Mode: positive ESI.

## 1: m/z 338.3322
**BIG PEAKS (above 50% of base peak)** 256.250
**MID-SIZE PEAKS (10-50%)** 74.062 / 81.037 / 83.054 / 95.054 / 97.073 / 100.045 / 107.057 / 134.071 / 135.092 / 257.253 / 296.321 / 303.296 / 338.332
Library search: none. Formula: undetermined. Mass differences fit C2H2O to 296.321. By mass alone: 134.071 C7H8N3+. It comes off at 6.4 min.

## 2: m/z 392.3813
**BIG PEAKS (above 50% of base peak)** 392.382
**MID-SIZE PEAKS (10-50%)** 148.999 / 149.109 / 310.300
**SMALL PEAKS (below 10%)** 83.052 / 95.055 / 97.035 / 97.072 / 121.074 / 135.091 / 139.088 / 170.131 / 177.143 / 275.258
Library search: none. Formula: undetermined. By mass alone: 135.091 C8H11N2+. It comes off at 6.4 min.

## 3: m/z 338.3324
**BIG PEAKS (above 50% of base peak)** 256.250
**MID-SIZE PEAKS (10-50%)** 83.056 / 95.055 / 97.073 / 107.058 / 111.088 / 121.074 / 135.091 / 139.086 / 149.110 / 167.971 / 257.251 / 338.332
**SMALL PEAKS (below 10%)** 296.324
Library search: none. Formula: undetermined. By mass alone: 135.091 C8H11N2+. It comes off at 6.5 min.

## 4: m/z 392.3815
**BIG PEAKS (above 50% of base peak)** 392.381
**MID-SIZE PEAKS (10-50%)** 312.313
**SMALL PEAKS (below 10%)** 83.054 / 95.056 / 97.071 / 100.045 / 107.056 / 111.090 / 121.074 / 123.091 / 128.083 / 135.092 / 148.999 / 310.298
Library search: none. Formula: undetermined. By mass alone: 135.092 C8H11N2+. It comes off at 6.5 min.

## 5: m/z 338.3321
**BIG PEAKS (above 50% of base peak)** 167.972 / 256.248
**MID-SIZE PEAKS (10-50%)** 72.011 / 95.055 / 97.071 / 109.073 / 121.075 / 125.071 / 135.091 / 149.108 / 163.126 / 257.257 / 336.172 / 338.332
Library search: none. Formula: undetermined. By mass alone: 125.071 C6H9N2O+. It comes off at 6.5 min.

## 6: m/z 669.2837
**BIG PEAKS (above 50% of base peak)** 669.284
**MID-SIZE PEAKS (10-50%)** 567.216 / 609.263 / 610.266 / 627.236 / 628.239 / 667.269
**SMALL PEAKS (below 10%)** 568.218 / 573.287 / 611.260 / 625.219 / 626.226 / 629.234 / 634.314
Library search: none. Formula: undetermined. Mass differences fit C3H6 to 627.236, C2H4O2 to 609.263. It comes off at 6.8 min.

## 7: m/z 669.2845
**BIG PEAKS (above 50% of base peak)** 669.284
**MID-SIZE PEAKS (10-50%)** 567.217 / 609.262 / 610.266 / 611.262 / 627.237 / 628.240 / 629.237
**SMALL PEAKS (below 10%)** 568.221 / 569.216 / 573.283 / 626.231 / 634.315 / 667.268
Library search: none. Formula: undetermined. Mass differences fit C3H6 to 627.237, C2H4O2 to 609.262. It comes off at 6.8 min.

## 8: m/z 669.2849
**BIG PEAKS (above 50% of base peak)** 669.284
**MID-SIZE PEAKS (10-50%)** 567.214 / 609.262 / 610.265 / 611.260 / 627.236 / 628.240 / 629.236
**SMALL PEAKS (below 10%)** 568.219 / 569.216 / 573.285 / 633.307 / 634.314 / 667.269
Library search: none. Formula: undetermined. Mass differences fit HCl to 633.307, C3H6 to 627.236, C2H4O2 to 609.262. It comes off at 6.8 min.

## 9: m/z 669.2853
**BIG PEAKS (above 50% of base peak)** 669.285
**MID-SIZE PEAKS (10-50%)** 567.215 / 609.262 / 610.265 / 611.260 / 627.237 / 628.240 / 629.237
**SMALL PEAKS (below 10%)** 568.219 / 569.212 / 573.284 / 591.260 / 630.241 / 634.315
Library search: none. Formula: undetermined. Mass differences fit C3H6 to 627.237, C2H4O2 to 609.262. It comes off at 6.8 min.

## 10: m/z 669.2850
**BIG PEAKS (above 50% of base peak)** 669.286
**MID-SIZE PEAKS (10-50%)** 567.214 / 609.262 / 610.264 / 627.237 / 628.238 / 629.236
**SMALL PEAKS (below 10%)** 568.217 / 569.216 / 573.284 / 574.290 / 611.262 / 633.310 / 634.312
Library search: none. Formula: undetermined. Mass differences fit C3H6 to 627.237, C2H4O2 to 609.262. It comes off at 6.9 min.

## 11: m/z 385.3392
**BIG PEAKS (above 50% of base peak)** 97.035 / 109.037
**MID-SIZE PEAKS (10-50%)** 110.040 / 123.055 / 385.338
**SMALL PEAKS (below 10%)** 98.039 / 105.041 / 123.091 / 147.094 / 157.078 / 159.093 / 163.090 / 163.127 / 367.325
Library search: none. Formula: undetermined. By mass alone: 123.055 C6H7N2O+. It comes off at 6.9 min.

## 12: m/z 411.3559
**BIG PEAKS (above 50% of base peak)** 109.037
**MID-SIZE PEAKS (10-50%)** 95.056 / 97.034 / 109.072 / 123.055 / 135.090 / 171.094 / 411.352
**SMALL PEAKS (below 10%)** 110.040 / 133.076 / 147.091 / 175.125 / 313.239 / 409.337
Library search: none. Formula: undetermined. By mass alone: 133.076 C8H9N2+, 123.055 C6H7N2O+. It comes off at 7.0 min.

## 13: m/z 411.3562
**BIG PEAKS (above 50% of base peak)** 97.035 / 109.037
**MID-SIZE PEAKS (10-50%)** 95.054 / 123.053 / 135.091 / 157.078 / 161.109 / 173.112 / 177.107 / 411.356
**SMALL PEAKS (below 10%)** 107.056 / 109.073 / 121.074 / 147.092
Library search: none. Formula: undetermined. It comes off at 7.0 min.

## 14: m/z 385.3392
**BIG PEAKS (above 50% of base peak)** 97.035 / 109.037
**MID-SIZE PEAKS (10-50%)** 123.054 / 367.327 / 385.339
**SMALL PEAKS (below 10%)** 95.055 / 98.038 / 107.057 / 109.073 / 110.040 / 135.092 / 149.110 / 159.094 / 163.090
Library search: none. Formula: undetermined. Mass differences fit H2O to 367.327. By mass alone: 135.092 C8H11N2+. It comes off at 7.0 min.

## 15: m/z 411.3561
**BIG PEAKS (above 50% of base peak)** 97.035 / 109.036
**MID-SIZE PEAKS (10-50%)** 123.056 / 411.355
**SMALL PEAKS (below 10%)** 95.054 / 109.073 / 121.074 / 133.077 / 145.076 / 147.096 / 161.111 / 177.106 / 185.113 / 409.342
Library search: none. Formula: undetermined. By mass alone: 145.076 C9H9N2+, 123.056 C6H7N2O+. It comes off at 7.0 min.

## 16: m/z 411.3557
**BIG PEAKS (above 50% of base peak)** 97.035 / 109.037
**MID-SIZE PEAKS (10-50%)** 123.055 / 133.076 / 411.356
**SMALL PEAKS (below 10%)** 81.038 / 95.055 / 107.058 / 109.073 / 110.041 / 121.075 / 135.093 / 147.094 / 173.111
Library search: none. Formula: undetermined. By mass alone: 133.076 C8H9N2+. It comes off at 7.0 min.

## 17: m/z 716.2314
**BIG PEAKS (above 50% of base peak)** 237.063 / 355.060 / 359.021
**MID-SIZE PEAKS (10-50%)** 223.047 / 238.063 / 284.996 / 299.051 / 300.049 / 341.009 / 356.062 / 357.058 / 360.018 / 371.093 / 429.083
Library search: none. Tentative formulas, best first: C33H38N3O15+, score 0.15. It comes off at 7.1 min.

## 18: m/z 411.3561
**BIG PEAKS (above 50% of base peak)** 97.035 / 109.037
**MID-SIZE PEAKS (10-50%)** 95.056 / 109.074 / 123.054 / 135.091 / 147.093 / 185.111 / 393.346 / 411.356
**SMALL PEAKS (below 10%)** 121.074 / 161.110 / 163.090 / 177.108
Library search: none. Formula: undetermined. By mass alone: 135.091 C8H11N2+. It comes off at 7.1 min.

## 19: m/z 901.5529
**BIG PEAKS (above 50% of base peak)** 593.274 [C35H37N4O5+] / 625.268 / 901.550 [C55H73N4O7+ precursor]
**MID-SIZE PEAKS (10-50%)** 520.245 [C29H34N3O6+] / 533.253 [C32H37O7+] / 548.275 [C31H38N3O6+] / 565.242 / 591.254 / 592.265 / 594.278 / 626.269 / 627.240 / 869.523 [C54H69N4O6+ (loss of CH4O)] / 870.534
Ion formula probably C55H73N4O7+. This spectrum alone may not be enough to confirm it. It comes off at 7.5 min.
Ranked candidates for C55H72N4O7 [M+H]+: C=Cc1c(C)c2cc3nc(c4c5[nH]c(cc6nc(cc1[nH]2)C(C=O)=C6CC)c(C)c5C(=O)C4(O)C(=O)OC)C(CCC(=O)OCC=C(C)CCCC(C)CCCC(C)CCCC(C)C)C3C (28%); other (72%)

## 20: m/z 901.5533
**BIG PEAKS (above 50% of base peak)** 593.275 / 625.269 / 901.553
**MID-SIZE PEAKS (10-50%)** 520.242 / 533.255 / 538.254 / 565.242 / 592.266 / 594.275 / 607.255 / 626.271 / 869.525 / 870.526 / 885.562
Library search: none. Formula: undetermined. Mass differences fit CH4O to 869.525. It comes off at 7.5 min.

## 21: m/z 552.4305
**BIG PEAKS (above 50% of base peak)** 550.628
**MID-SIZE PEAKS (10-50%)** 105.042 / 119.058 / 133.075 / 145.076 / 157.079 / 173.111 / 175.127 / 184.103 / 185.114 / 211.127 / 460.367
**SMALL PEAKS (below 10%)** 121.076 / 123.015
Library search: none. Formula: undetermined. By mass alone: 145.076 C9H9N2+, 121.076 C7H9N2+. It comes off at 7.6 min.

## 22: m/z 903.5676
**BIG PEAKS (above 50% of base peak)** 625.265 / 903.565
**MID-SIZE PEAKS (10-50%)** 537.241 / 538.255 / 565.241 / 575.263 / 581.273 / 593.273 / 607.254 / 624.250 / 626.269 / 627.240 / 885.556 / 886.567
Ion formula probably C55H75N4O7+. This spectrum alone may not be enough to confirm it. It comes off at 7.6 min.

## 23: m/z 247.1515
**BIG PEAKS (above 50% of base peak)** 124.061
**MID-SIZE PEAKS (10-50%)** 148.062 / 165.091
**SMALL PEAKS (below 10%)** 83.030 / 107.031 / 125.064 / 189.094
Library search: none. Formula: undetermined. It comes off at 7.7 min.

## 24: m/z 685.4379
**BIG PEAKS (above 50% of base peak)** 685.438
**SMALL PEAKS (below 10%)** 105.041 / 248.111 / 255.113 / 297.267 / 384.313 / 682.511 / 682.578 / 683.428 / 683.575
Ion formula C42H63NaO4P+; adduct and structure open. Another ion of the same compound would help confirm this. It comes off at 7.9 min.

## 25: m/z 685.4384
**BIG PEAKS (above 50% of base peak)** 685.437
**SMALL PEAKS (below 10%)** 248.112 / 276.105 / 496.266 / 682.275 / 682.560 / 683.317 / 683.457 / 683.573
Ion formula C42H63NaO4P+; adduct and structure open. Another ion of the same compound would help confirm this. It comes off at 7.9 min.

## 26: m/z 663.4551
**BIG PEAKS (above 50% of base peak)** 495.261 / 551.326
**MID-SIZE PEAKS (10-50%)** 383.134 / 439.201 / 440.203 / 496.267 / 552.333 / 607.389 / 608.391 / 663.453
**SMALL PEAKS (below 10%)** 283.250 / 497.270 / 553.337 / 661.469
Ion formula C42H64O4P+; adduct and structure open. A better scan would help confirm this. It comes off at 8.0 min.

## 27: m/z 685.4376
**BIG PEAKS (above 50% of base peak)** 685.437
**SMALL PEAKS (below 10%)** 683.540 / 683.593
Ion formula probably C42H63NaO4P+. Another ion of the same compound would help confirm this. It comes off at 8.0 min.

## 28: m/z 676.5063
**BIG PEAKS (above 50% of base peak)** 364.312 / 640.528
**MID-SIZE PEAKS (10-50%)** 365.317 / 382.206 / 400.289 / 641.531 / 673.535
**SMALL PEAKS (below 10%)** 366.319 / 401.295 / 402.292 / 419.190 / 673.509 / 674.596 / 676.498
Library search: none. Formula: undetermined. Mass differences fit HCl to 640.528. It comes off at 8.1 min.

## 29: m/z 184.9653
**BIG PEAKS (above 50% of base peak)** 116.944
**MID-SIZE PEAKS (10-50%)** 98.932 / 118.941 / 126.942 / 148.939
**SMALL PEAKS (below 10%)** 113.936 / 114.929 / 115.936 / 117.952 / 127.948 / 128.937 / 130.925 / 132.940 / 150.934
Likely inorganic or metal-containing ion. It comes off at 9.7 min.

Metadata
Sample origin: Moorena bouillonii
MS platform: impact HD
Study design: Crude extracts of field-collected -cultured Moorena bouillonii and related Lyngbya cyanobacteria from many tropical sites were profiled by LC-MS/MS for molecular networking. Samples include QC and analysis blanks; sites include shrimp-associated and non-associated collections.
Run details: extract: dichloromethane-methanol (2:1); shrimp association: shrimp; setting: Guam; material: cyanobacterial biomass; latitude and longitude as deposited: 13.25 N, 144.65 E
Study: Moorena bouillonii extracts
